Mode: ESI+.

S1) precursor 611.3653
443.1778[129] = C28H28O3P+ / 499.2404[999] = C32H36O3P+ / 555.3033[235] = C36H44O3P+ loss of C4H8 / 611.3672[18] = precursor
What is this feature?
Tentative composition C40H52O3P+. Class: Benzene and substituted derivatives. Estimated probability 0.66. It comes off at 16.5 min.
Structure candidates for C40H51O3P [M+H]+, most likely first: CC(C)(C)c1ccc(OP(Oc2ccc(-c3ccccc3)cc2)Oc2ccc(C(C)(C)C)cc2C(C)(C)C)c(C(C)(C)C)c1 (in silico), p=10% | other, p=90%

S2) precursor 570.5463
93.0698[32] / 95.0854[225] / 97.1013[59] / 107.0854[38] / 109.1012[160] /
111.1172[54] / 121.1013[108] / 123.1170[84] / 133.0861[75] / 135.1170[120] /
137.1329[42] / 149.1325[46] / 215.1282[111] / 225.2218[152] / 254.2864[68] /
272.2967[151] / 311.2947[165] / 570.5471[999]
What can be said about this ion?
Ranked ion formulas (unconfirmed): C35H72NO4+, score 0.69. Under C35H72NO4+: main product ions: 311.2947 C20H39O2+, 225.2218 C15H29O+, 215.1282 C11H19O4+, 149.1325 C11H17+, 137.1329 C10H17+, 135.1170 C10H15+, 123.1170 C9H15+, 121.1013 C9H13+, 111.1172 C8H15+, 109.1012 C8H13+, 107.0854 C8H11+, 97.1013 C7H13+, 95.0854 C7H11+, 93.0698 C7H9+. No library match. It comes off at 16.2 min.

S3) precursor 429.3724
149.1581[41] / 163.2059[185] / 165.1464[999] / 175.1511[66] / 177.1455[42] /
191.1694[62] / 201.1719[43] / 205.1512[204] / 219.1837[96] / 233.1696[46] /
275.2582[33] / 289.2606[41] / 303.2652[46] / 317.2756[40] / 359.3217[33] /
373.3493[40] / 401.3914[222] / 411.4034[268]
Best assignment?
Composition C29H49O2+; not identified further. This scan alone may not settle the call. Much of the strong signal is not assigned to this ion. It comes off at 15.9 min.

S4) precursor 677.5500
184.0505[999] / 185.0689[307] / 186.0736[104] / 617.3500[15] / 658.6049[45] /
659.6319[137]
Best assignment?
Likely inorganic or metal-containing ion. This scan alone may not settle the call. Estimated probability 0.78. It comes off at 16.1 min.

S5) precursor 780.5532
184.0646[999] / 494.4953[16] / 526.3862[12] / 595.5317[12] / 596.5765[52] = C41H74NO+ /
597.5795[16] / 719.7764[52] / 720.6215[438] / 721.5978[151]
Which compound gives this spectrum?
Tentative composition C44H79NO8P+. Class: Glycerophospholipids. Estimated probability 0.81. It comes off at 17.1 min.

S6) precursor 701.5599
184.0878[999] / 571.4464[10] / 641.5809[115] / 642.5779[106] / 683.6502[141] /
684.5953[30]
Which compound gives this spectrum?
Tentative composition C39H78N2O6P+. This scan alone may not settle the call. Estimated probability 0.71. It comes off at 16.9 min.

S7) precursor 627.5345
91.0540[199] = C7H7+ / 93.0697[119] = C7H9+ / 95.0853[304] = C7H11+ / 97.1010[95] = C7H13+ / 105.0698[171] = C8H9+ /
107.0855[77] = C8H11+ / 109.1011[180] = C8H13+ / 117.0699[69] = C9H9+ / 119.0856[230] = C9H11+ / 121.1012[90] = C9H13+ /
123.1169[105] = C9H15+ / 131.0857[82] = C10H11+ / 133.1013[181] = C10H13+ / 147.1170[89] = C11H15+ / 203.1797[223] = C15H23+ /
341.3055[999] = C21H41O3+ / 395.3161[106] = C24H43O4+ / 627.5352[390] = precursor
Annotation?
Tentative composition C41H71O4+. It comes off at 17.1 min.

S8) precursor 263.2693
95.0855[17] / 104.9922[80] / 109.1011[16] / 121.1011[16] / 123.0801[19] /
123.1168[18] / 132.1384[999] = C7H18NO+ / 137.0962[20] / 146.1546[24] / 175.1112[15] /
203.1070[21] / 205.0845[17] / 217.1222[16] / 217.1586[26] / 245.1171[25] /
245.1533[45] / 245.1898[17] / 245.2260[18]
Which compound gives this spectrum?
Tentative composition C14H35N2O2+. Estimated probability 0.74. It comes off at 15.6 min.

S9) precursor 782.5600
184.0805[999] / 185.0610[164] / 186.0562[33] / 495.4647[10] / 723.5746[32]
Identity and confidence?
Tentative composition C44H79NO8P+. What was isolated is the M+2 isotope of that ion. It comes off at 16.8 min.

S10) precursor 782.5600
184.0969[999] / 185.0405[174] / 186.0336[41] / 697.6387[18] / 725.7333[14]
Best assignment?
A weak lead: PC 36:5, C44H78NO8P, [M+H]+. What was isolated is the M+2 isotope of that ion. Estimated probability 0.65. It comes off at 16.2 min.

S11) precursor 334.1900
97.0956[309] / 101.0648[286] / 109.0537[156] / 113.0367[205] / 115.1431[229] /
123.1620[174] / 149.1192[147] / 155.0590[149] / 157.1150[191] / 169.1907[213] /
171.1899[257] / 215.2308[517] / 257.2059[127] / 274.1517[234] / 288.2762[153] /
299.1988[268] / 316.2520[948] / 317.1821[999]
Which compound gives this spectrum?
No confident formula. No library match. It comes off at 16.0 min.

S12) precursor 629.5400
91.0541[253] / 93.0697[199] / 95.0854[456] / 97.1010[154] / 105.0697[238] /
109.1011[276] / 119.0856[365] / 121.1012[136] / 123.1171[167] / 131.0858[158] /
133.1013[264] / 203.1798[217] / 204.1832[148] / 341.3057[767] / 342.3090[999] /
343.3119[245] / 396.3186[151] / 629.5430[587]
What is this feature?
Low-mass fragments fit 133.1013 C10H13+, 131.0858 C10H11+, 123.1171 C9H15+, 121.1012 C9H13+, 119.0856 C9H11+, 109.1011 C8H13+, 105.0697 C8H9+, 97.1010 C7H13+, 95.0854 C7H11+, 93.0697 C7H9+, 91.0541 C7H7+. No confident formula. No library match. It comes off at 17.0 min.

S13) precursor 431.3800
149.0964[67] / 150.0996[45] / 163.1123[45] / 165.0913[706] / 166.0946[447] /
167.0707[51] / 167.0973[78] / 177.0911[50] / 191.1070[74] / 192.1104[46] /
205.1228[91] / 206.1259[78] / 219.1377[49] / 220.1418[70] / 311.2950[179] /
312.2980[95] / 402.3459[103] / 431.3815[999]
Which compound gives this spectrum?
Low-mass fragments fit 167.0707 C9H11O3+, 163.1123 C11H15O+, 149.0964 C10H13O+. No confident formula. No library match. It comes off at 15.9 min.

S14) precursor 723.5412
146.9821[163] = C2H5NaO4P+ / 500.4835[32] / 518.4946[27] / 540.4761[999] / 541.4788[207] /
664.4688[317] = C36H68NNaO6P+ loss of C3H9N / 665.4722[70] / 723.5439[25] = precursor
What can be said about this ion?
A weak lead: SM 34:2;O2, C39H77N2O6P, [M+Na]+. Estimated probability 0.53. It comes off at 16.3 min.

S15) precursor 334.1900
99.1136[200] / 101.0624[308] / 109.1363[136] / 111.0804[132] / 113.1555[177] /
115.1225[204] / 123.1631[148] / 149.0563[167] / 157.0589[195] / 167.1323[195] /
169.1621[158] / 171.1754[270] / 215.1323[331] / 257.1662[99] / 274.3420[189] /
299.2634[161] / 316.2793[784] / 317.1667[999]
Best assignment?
Low-mass fragments fit 115.1225 C6H15N2+, 111.0804 C7H11O+. No confident formula. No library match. It comes off at 16.4 min.

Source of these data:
Species: Homo sapiens
Mass spectrometer: LTQ Velos ETD
Material: blood plasma
Method: LC-MS/MS lipidomics, positive mode
Project: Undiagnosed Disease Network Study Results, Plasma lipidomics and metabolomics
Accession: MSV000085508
